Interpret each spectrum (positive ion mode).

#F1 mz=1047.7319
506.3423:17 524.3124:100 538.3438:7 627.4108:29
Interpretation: Ion formula C52H109N2O14P2+; adduct and structure open. This scan alone may not settle the call. Some main peaks are unassigned, so the spectrum may be mixed. Eluted at 9.0 min.

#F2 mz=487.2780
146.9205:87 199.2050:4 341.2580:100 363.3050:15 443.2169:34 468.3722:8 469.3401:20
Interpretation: Ion C23H45NaO7P+, likely [M+Na]+ of C23H45O7P; structure open. Class: Glycerophospholipids. This scan alone may not settle the call. Eluted at 9.1 min.
Ranked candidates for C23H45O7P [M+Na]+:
CCCCCCCCCCCCCCCCCC(=O)OCC(O)COP1(=O)OCCO1 (in silico) 0.15
none of these 0.85

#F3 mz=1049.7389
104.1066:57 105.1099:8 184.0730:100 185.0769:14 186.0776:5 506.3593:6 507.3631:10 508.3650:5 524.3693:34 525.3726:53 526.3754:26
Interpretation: Best ion formula, uncertain: C52H109N2O14P2+. The selected precursor is its M+2 isotope peak. Eluted at 9.1 min.

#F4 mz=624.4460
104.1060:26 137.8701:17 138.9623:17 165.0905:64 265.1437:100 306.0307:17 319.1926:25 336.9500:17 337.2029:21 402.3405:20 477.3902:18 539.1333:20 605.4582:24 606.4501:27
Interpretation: Best ion formula, uncertain: C35H62NO8+. This scan alone may not settle the call. Eluted at 9.5 min.

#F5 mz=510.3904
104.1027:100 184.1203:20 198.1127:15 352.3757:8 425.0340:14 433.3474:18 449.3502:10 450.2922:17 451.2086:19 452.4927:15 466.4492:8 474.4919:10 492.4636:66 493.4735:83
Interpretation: Best ion formula, uncertain: C26H57NO6P+. Some main peaks are unassigned, so the spectrum may be mixed. Eluted at 9.9 min.

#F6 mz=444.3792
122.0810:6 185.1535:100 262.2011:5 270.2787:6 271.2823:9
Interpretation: Formula candidates: C24H50N3O4+, score 0.13. Fragments with one fitting formula: 122.0810 C4H12NO3+. Eluted at 10.0 min.

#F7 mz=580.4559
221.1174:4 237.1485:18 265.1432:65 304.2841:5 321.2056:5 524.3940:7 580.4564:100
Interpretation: Best ion formula, uncertain: C34H62NO6+. This scan alone may not settle the call. Eluted at 10.1 min.

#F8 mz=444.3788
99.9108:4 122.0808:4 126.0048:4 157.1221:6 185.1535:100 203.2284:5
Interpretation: Formula candidates: C24H50N3O4+, score 0.38. Fragments with one fitting formula: 157.1221 C9H17O2+. Eluted at 10.2 min.

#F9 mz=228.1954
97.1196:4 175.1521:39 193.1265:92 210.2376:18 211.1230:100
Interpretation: Best ion formula, uncertain: C13H26NO2+. This scan alone may not settle the call. Some main peaks are unassigned, so the spectrum may be mixed. Eluted at 10.2 min.

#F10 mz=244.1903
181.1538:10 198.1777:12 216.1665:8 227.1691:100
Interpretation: Ion formula C13H26NO3+; adduct and structure open. This scan alone may not settle the call. Some main peaks are unassigned, so the spectrum may be mixed. Eluted at 10.3 min.

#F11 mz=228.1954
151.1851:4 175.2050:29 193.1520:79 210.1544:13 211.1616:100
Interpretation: Best ion formula, uncertain: C13H26NO2+. This scan alone may not settle the call. Some main peaks are unassigned, so the spectrum may be mixed. Eluted at 10.4 min.

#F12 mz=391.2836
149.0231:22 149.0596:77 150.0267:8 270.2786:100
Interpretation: Ion formula C24H39O4+; adduct and structure open. This scan alone may not settle the call. Some main peaks are unassigned, so the spectrum may be mixed. Eluted at 10.8 min.

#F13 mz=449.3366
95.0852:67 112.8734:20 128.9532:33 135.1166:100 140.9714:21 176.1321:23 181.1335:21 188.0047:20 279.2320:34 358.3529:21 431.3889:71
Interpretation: Best ion formula, uncertain: C26H45N2O4+. Eluted at 10.8 min.

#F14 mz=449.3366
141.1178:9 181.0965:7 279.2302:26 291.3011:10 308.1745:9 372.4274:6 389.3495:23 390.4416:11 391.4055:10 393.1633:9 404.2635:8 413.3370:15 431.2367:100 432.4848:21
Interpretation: Best ion formula, uncertain: C26H45N2O4+. This scan alone may not settle the call. Eluted at 10.9 min.

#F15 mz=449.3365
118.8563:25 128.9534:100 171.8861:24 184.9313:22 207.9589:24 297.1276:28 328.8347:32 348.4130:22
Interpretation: Best ion formula, uncertain: C26H45N2O4+. This scan alone may not settle the call. Eluted at 11.0 min.

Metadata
Source: Homo sapiens
Preparation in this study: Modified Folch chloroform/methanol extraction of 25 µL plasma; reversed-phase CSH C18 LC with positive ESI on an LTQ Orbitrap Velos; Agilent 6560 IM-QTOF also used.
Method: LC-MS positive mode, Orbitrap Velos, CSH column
Extract: modified Folch chloroform/methanol
Material: plasma
Data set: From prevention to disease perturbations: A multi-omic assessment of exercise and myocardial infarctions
